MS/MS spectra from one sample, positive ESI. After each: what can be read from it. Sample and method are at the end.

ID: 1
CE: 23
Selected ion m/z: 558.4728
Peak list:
* {65.9287, 8.76}
* {85.0216, 9.34}
* {89.0595, 15.58}
* {98.0477, 11.08}
* {133.0861, 14.79}
* {165.8753, 9.25}
* {202.0777, 50.59}
* {222.8569, 8.71}
* {257.8467, 8.89}
* {369.3006, 51.03} C22H41O4+ loss of C10H23NO2
* {397.3306, 100.00} C24H45O4+ loss of C8H19NO2
* {528.2083, 10.51}
* {541.3936, 11.13}
-> Ion formula probably C32H64NO6+. RT 13.7 min.

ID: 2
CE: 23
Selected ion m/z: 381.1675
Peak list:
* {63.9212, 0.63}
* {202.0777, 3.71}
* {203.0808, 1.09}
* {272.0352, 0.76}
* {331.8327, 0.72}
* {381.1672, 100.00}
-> Ion formula probably C21H26NaO5+. Another ion of the same compound would help confirm this. RT 13.7 min.

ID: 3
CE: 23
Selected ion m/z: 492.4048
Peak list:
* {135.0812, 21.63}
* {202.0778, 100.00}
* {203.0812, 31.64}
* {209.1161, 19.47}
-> Ion formula probably C30H54NO4+. A better scan would help confirm this. RT 13.7 min.

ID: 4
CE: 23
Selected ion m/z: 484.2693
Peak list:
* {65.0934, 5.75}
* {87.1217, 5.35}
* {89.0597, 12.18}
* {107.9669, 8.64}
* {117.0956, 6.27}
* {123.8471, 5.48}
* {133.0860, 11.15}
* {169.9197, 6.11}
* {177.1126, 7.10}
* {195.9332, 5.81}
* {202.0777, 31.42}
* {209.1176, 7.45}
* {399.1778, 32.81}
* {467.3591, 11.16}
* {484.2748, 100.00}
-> Not annotated. RT 13.8 min.

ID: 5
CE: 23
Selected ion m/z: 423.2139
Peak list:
* {71.0853, 1.26} C5H11+
* {85.1010, 1.36} C6H13+
* {89.0600, 1.91}
* {133.0859, 1.69}
* {185.7794, 1.24}
* {202.0774, 6.10}
* {423.2141, 100.00} C24H32NaO5+ precursor
-> Ion formula probably C24H32NaO5+. Another ion of the same compound would help confirm this. RT 13.8 min.

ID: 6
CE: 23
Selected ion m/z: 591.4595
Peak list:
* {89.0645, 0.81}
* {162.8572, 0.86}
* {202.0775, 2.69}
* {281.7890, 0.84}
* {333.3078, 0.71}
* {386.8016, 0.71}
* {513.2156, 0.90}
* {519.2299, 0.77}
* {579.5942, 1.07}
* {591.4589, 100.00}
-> Ion formula probably C34H64NaO6+. A better scan would help confirm this. RT 13.8 min.

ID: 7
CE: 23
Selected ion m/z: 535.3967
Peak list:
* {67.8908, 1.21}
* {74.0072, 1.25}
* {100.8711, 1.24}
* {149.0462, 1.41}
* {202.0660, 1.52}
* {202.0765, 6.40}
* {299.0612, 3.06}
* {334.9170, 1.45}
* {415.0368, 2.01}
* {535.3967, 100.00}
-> Ion formula probably C30H56NaO6+. Another ion of the same compound would help confirm this. RT 13.8 min.

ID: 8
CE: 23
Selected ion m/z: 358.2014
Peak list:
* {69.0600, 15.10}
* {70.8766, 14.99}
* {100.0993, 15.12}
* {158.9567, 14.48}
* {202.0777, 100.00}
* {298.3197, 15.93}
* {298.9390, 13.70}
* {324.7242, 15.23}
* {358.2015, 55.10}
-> Ion formula probably C21H28NO4+. Another ion of the same compound would help confirm this. RT 13.8 min.

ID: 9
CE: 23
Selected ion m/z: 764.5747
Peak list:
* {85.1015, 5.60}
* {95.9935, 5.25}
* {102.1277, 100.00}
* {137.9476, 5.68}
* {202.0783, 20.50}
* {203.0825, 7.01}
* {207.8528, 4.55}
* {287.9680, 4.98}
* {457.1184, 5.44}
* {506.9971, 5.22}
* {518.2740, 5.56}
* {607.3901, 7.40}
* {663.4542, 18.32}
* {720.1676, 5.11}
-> Not annotated. RT 13.8 min.

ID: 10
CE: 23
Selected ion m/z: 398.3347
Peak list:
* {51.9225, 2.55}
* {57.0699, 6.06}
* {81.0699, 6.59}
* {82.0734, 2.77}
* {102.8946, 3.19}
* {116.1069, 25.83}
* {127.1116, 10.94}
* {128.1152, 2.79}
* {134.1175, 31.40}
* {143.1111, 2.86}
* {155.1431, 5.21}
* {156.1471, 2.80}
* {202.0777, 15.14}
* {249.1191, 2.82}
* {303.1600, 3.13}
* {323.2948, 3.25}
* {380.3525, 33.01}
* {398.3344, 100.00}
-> The ion is C24H45O4+. The selected precursor is its M+1 isotope peak. RT 13.8 min.

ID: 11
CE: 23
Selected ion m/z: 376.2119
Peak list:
* {96.9838, 27.76}
* {156.8906, 32.84}
* {191.1064, 48.44} C12H15O2+ loss of C9H15NO3
* {202.0781, 100.00}
* {209.1175, 36.01} C12H17O3+ loss of C9H13NO2
* {376.2124, 62.99} C21H30NO5+ precursor
-> Ion formula probably C21H30NO5+. RT 13.8 min.

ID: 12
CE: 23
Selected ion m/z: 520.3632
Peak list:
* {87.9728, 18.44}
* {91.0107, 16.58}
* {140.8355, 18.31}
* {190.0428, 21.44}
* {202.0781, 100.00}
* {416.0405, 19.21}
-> Ion formula probably C30H50NO6+. RT 13.8 min.

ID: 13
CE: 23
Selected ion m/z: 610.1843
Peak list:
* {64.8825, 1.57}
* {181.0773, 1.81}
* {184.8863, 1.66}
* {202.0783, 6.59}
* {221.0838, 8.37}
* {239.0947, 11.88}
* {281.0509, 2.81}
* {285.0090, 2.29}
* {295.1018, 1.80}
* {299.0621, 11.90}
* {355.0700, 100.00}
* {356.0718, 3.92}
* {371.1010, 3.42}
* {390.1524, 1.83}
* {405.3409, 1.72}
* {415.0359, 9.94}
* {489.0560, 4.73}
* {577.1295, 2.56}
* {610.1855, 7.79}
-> Reads as siloxane background ion. RT 13.8 min.

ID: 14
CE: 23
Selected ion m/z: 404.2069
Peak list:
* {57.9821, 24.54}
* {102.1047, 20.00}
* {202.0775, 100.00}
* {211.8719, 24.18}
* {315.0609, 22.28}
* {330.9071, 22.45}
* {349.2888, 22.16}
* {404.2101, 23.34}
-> [M+NH4]+ of C22H26O6; a weak lead is Tofogliflozin, CCc1ccc(Cc2ccc3c(c2)C2(OC3)OC(CO)C(O)C(O)C2O)cc1 or something close to it. RT 13.8 min.

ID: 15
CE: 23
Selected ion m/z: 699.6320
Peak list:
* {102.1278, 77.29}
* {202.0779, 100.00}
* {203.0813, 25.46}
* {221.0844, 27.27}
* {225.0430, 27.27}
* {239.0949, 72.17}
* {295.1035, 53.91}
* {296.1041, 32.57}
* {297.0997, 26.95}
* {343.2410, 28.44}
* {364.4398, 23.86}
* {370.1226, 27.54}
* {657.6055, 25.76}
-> The ion is C42H84NO6+. The selected precursor is its M+1 isotope peak. RT 13.8 min.

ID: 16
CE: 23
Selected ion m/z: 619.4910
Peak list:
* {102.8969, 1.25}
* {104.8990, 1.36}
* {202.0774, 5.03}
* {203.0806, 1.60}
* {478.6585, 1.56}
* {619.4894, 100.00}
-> Ion formula probably C36H68NaO6+. Another ion of the same compound would help confirm this. RT 13.8 min.

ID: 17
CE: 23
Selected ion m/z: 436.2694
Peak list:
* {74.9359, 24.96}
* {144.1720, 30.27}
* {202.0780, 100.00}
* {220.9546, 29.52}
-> Ion formula probably C24H38NO6+. RT 13.8 min.
Structure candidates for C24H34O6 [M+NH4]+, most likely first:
COCC(Cc1ccc(OC)c(OC)c1)C(COC)Cc1ccc(OC)c(OC)c1 14%
something else 86%

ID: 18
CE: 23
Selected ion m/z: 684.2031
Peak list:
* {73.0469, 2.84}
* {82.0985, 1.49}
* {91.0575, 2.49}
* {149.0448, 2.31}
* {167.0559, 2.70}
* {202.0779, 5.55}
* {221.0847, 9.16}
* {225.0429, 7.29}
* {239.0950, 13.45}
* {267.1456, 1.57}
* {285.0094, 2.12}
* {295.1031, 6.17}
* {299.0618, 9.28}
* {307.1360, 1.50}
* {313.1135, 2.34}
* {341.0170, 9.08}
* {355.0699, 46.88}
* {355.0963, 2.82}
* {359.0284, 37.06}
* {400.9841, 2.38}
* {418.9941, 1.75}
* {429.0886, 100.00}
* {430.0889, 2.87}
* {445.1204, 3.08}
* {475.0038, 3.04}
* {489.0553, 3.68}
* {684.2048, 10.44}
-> Reads as siloxane background ion. RT 13.8 min.

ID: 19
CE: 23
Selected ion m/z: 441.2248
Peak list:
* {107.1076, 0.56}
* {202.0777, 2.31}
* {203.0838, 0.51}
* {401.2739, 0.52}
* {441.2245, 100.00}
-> Ion formula probably C24H34NaO6+. RT 13.8 min.
Structure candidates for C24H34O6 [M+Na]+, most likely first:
COCC(Cc1ccc(OC)c(OC)c1)C(COC)Cc1ccc(OC)c(OC)c1 37%
something else 63%

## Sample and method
Organism: Homo sapiens
Acquired on: Thermo Orbitrap Exploris 240
Study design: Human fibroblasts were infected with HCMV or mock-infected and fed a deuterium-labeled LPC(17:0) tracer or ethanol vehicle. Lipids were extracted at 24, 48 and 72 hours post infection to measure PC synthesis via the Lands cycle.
Time: 24 hours post infection
Treatment: HCMV infection (TB40/E-GFP)
Material: cultured fibroblast cells
Strain: HFF-hTERT fibroblasts
Sample: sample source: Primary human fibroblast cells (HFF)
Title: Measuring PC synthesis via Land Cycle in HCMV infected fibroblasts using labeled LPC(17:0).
